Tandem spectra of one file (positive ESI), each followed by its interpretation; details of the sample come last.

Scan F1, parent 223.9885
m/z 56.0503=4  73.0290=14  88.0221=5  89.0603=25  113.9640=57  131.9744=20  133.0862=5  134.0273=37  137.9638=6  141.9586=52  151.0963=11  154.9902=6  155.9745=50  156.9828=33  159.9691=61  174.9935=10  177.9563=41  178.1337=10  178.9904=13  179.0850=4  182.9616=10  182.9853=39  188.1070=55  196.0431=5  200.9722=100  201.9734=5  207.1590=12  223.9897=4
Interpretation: Reads as inorganic or metal-containing ion. (p = 0.80). tR 8.3 min.

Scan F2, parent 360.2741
m/z 62.0609=2  69.0706=2  95.0859=1  97.0529=2  101.0713=2  154.1226=2  172.1328=1  179.0819=2  197.0921=4  199.0709=2  205.0717=13  206.0554=2  214.1223=4  242.1174=6  256.1338=2  258.0219=10  273.1342=19  273.1604=2  282.2417=9 [C17H32NO2+ (loss of C2H6O3)]  286.0172=4  300.2530=100 [C17H34NO3+ (loss of C2H4O2)]  301.2563=6  314.1508=5  319.1400=16  342.2280=1  342.2648=4 [C19H36NO4+ (loss of H2O)]  343.0378=5  360.2741=83 [precursor]
Interpretation: Likely formula C19H37NO5 ([M+H]+, ion C19H38NO5+). (p = 0.83). tR 8.2 min.
Chance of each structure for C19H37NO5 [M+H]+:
  3-[2-carboxyethyl(3-decoxypropyl)amino]propanoic acid, CCCCCCCCCCOCCCN(CCC(=O)O)CCC(=O)O (0.29)
  CC(C)CCCCCCCOCCCN(CCC(=O)O)CCC(=O)O (0.05)
  none of these (0.66)

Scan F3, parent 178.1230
m/z 57.0343=2  58.0659=1  73.0291=11  88.0220=4  90.0377=2  91.0548=5 [C7H7+ benzyl/tropylium]  105.0702=100 [C8H9+ (piece *CCc1ccccc1)]  106.0733=2  118.0323=2  119.0495=7 [C8H7O+ (loss of C3H9N)]  119.0856=1  122.0965=81 [C8H12N+ (piece *NCCc1ccccc1)]  123.0997=3  128.9508=5  130.0649=1  131.0685=6  132.0811=1  134.0274=1  136.0756=7 [C8H10NO+ (loss of C3H6)]  137.0601=2  137.0809=2  137.1075=1  138.0550=6  146.9611=2  155.9743=5  160.0759=5  169.9772=1  178.1224=50 [precursor]
Interpretation: Likely N-Phenethylpropionamide, CCC(=O)NCCc1ccccc1 (C11H15NO, [M+H]+). Likely class: Benzene and substituted derivatives. (p = 0.74). tR 8.3 min.
Chance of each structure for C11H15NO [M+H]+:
  N-Phenethylpropionamide, CCC(=O)NCCc1ccccc1 (0.74)
  none of these (0.26)

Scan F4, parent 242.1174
m/z 69.0706=9 [C5H9+]  71.9279=1  83.0609=7  91.0546=2 [C7H7+]  111.0553=1  146.0601=5 [C9H8NO+ (loss of C6H8O)]  158.0597=7 [C10H8NO+ (loss of C5H8O)]  172.0752=1  172.1124=4 [C12H14N+ (loss of C3H2O2)]  182.0962=1  183.1039=1  185.0833=1  186.0551=6 [C11H8NO2+ (loss of C4H8)]  196.1120=20 [C14H14N+ (loss of CH2O2)]  197.1147=2  198.1038=1  198.1282=1  200.0698=1  200.1069=18 [C13H14NO+ (loss of C2H2O)]  201.1104=1  213.1017=11  214.1041=3  214.1225=10 [C14H16NO+ (loss of CO)]  223.1802=38  224.1057=2 [C15H14NO+ (loss of H2O)]  224.1838=8  227.0932=2  242.1171=100 [precursor]
Interpretation: Composition C15H16NO2+; not identified further. (p = 0.99). tR 7.9 min.
Chance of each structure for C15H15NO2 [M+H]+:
  O=C(O)c1c2c(nc3ccccc13)CCCCC2 (0.07)
  3,3-dimethyl-4,10-dihydro-2H-acridine-1,9-dione, CC1(C)CC(=O)c2c([nH]c3ccccc3c2=O)C1 (0.05)
  none of these (0.88)

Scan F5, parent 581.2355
m/z 70.0661=7 [C4H8N+]  85.0289=5 [C4H5O2+]  253.1354=3  266.1393=3  267.1486=4 [C17H19N2O+]  281.1285=3  295.1439=12 [C18H19N2O2+]  299.1395=3  307.1448=3  309.1593=10 [C19H21N2O2+]  311.1390=7 [C18H19N2O3+]  313.1541=33 [C18H21N2O3+]  323.1374=3  329.1501=4 [C18H21N2O4+]  337.1539=39 [C20H21N2O3+]  338.1603=2  353.1489=5 [C20H21N2O4+]  355.1650=13 [C20H23N2O4+]  365.1494=49  366.1522=5  383.1599=100 [C21H23N2O5+]  383.2087=4  384.1627=12  401.1703=65 [C21H25N2O6+]  402.1731=5  419.1810=55 [C21H27N2O7+]  420.1871=7  517.7664=3
Interpretation: Tentative composition C27H37N2O12+. Another ion of the same compound would help confirm this. (p = 0.66). tR 8.3 min.

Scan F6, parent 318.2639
m/z 62.0607=5 [C2H8NO+]  69.0705=4 [C5H9+]  70.0656=1  94.0654=1  95.0861=1  106.0652=3  120.0808=2  162.1276=25 [C11H16N+]  188.1072=4  204.1383=5  214.1223=28  218.1176=2  231.1490=1  240.2318=92 [C15H30NO+ (loss of C2H6O3)]  241.2354=7  242.1173=3  258.2424=43 [C15H32NO2+ (loss of C2H4O2)]  259.2452=4  260.1276=21  261.1305=2  277.0473=1  277.1551=7  282.2424=1  291.1125=2  299.1868=1  300.2531=40 [C17H34NO3+ (loss of H2O)]  301.2560=4  318.2633=100 [precursor]
Interpretation: Likely formula C17H35NO4 ([M+H]+, ion C17H36NO4+). (p = 0.72). tR 8.0 min.

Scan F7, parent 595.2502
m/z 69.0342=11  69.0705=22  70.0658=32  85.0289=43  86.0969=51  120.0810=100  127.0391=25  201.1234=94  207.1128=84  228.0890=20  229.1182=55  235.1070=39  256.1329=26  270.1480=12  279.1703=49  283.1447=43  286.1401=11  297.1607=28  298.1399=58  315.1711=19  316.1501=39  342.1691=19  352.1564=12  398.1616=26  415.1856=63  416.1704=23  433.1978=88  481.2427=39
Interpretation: Neutral losses: C6H10O5 to 433.1978, C6H12O6 to 415.1856. By mass alone: 127.0391 C6H7O3+, 120.0810 C8H10N+, 86.0969 C5H12N+, 85.0289 C4H5O2+, 70.0658 C4H8N+, 69.0705 C5H9+, 69.0342 C4H5O+. Commonly read as 120.0810 (phenylalanine immonium), 86.0969 (leucine or isoleucine immonium), 70.0658 (proline immonium), though other structures fit. Formula candidates: C28H39N2O12+, score 0.14. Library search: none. tR 8.0 min.

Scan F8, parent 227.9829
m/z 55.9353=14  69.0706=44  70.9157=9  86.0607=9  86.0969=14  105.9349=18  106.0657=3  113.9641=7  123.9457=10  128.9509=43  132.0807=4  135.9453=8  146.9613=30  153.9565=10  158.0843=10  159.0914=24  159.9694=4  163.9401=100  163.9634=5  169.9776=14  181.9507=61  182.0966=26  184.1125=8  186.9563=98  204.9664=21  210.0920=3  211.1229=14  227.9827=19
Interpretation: Reads as inorganic or metal-containing ion. (p = 0.80). tR 8.3 min.

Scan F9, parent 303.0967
m/z 86.0969=6  95.0860=1  112.0395=3  119.0492=2  120.0809=11 [C8H10N+]  136.0757=56 [C8H10NO+]  137.0792=4  140.0342=10 [C6H6NO3+]  145.1012=4 [C11H13+]  151.0500=8 [C7H7N2O2+]  165.0549=3  175.1483=2  182.0814=1  187.1481=9  188.1421=4  216.1385=2  233.1649=3  239.0801=5 [C14H11N2O2+ (loss of CH2O2 + H2O)]  257.0919=100 [C14H13N2O3+ (loss of CH2O2)]  258.0948=9  261.1597=16  262.1634=4  303.0976=13 [precursor]
Interpretation: Likely formula C15H14N2O5 ([M+H]+, ion C15H15N2O5+). Likely class: Carboxylic acids and derivatives. (p = 0.85). tR 8.2 min.
Chance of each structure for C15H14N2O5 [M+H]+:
  O=C(NC(Cc1ccc(O)cc1)C(=O)O)c1ncccc1O (0.34)
  O=C(NC(Cc1ccc(O)cc1)C(=O)O)c1cccnc1O (in silico) (0.07)
  none of these (0.59)

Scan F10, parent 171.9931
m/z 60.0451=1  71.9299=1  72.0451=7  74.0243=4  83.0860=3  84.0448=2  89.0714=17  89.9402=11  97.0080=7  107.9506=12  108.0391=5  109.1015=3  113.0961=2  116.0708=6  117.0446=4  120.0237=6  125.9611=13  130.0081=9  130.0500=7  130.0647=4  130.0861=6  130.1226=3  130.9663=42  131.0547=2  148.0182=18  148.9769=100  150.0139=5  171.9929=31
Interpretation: Probably not a sample metabolite as such: iron adduct ion, FeC4H8N2O2+. (p = 0.96). tR 8.0 min.

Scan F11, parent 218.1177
m/z 69.0705=2  105.0700=8 [C8H9+]  122.0967=4  128.9510=5  130.0653=2  135.0804=100 [C9H11O+ (loss of C4H5NO)]  136.0841=4  144.0811=1  146.9614=1  167.0882=1  171.0920=2  172.1120=7 [C12H14N+ (loss of CH2O2)]  176.9718=20  177.0663=1  178.1229=5  185.0838=1  187.1229=10  190.1229=2  194.9828=7  199.1231=10  200.1071=22 [C13H14NO+ (loss of H2O)]  218.1175=34 [precursor]
Interpretation: Likely formula C13H15NO2 ([M+H]+, ion C13H16NO2+). (p = 0.87). tR 8.3 min.

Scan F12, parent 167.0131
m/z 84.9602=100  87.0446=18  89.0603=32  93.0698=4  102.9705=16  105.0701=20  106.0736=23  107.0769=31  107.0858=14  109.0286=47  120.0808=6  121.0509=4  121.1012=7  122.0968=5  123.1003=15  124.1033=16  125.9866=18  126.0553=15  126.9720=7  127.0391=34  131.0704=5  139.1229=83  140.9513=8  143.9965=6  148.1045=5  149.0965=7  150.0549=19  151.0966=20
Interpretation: By mass alone: 87.0446 C4H7O2+. Formula: undetermined. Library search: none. tR 8.4 min.

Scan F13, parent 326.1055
m/z 69.0707=1  120.0805=5 [C8H10N+]  139.0497=4  191.0339=1  192.0476=11 [C10H10NOS+]  206.0266=17 [C10H8NO2S+]  213.0848=1  231.0713=3  245.0860=2  246.0945=74 [C14H16NOS+ (loss of CH4O4)]  247.0977=6  258.1239=1  262.0899=3  264.0687=1  272.0749=5 [C15H14NO2S+ (loss of 3 H2O)]  282.1602=1  290.0841=100 [C15H16NO3S+ (loss of 2 H2O)]  291.0870=10  308.0946=39 [C15H18NO4S+ (loss of H2O)]  309.0972=3  326.1057=46 [precursor]
Interpretation: Tentative composition C15H20NO5S+. (p = 0.64). tR 7.9 min.

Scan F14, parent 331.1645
m/z 69.0706=15 [C5H9+]  70.0659=2  86.0606=8 [C4H8NO+]  86.0966=2  120.0811=2  130.0656=2  144.0651=2  146.0598=11 [C9H8NO+]  188.0709=2  188.1082=2  189.0872=2  198.1275=2  200.1440=11 [C14H18N+]  208.0754=5  214.1226=17 [C14H16NO+]  244.0968=6 [C14H14NO3+ (loss of C4H9NO)]  252.2320=11  256.1329=100 [C16H18NO2+ (loss of C2H5NO2)]  257.1361=7  261.0662=2  277.9413=2  281.1280=2  285.1593=3  295.1082=2  296.1077=2  312.2527=7  313.2545=2  331.1642=7 [precursor]
Interpretation: Likely formula C18H22N2O4 ([M+H]+, ion C18H23N2O4+). (p = 0.83). tR 8.3 min.

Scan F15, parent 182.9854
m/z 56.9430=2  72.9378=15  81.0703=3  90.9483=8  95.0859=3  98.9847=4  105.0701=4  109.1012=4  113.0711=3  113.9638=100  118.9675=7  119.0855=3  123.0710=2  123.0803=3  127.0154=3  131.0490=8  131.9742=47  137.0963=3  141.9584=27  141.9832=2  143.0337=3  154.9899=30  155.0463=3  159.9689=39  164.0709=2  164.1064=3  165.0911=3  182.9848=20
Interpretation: Reads as inorganic or metal-containing ion. (p = 0.80). tR 8.0 min.

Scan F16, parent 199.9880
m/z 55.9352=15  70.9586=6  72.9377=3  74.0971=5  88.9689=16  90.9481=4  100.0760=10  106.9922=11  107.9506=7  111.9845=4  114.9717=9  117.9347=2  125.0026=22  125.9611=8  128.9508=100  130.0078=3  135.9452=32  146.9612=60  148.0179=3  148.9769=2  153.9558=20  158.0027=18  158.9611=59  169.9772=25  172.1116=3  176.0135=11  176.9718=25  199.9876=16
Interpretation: Reads as inorganic or metal-containing ion. (p = 0.80). tR 8.1 min.

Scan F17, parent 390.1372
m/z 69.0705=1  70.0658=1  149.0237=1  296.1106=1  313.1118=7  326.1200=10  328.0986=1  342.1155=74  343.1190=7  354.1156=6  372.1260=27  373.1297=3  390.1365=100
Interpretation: Neutral losses: H2O to 372.1260, CH2O2 + H2O to 326.1200. Formula candidates: C14H25NNaO10+, score 0.59; C20H24NO5S+, score 0.39. Top candidate: [M+Na]+ of C14H25NO10. Under C14H25NNaO10+: fragments: 372.1260 C14H23NNaO9+, 342.1155 C13H21NNaO8+, 326.1200 C13H21NNaO7+, 313.1118 C11H21O10+. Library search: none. tR 8.1 min.

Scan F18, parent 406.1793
m/z 60.0449=2  69.0706=8 [C5H9+]  70.0658=3  77.0341=1  84.0452=2  114.8800=1  130.0651=3  162.1270=2  169.0455=1  194.1670=1  198.1277=28 [C14H16N+]  214.1228=2  216.0886=2  217.0979=2  226.0497=2  234.1232=1  255.1493=2  257.1642=22 [C16H21N2O+]  285.1595=100 [C17H21N2O2+]  286.1631=7
Interpretation: Tentative composition C20H28N3O4S+. (p = 0.51). tR 8.2 min.

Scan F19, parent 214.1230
m/z 69.0705=19 [C5H9+]  70.0735=1  72.0814=1 [C4H10N+]  86.0603=7 [C4H8NO+]  88.0760=2 [C4H10NO+]  95.0859=2 [C7H11+]  100.0761=3 [C5H10NO+]  105.0702=5 [C8H9+]  107.0859=2 [C8H11+]  109.1011=1 [C8H13+]  111.9981=1  118.0654=2 [C8H8N+ (loss of C6H8O)]  121.1010=1 [C9H13+ (loss of C5H3NO)]  125.9646=1  137.0707=5  146.0599=23 [C9H8NO+ (loss of C5H8)]  149.9399=5  151.1116=1  155.9744=1  158.0600=9 [C10H8NO+ (loss of C4H8)]  172.9773=2  185.0720=4  198.0913=7 [C13H12NO+ (loss of CH4)]  199.0979=2  207.1272=1  214.1225=100 [precursor]
Interpretation: Likely formula C14H15NO ([M+H]+, ion C14H16NO+). (p = 0.83). tR 8.4 min.

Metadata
Organisms in the study include: Maribacter ulvicola strain DSM 15366, Algoriphagus sp. PR1, Zobellia uliginosa, Labrenzia sp. 011
Study design: Marine bacteria were cultured in marine broth and extracted by solid-phase extraction with stepwise methanol elution (20, 50, 100%). The data are for metabolite profiling of the extracts, with no defined comparison.
This injection: extract: SPE with methanol steps (20, 50, 100%); medium: marine broth
Study: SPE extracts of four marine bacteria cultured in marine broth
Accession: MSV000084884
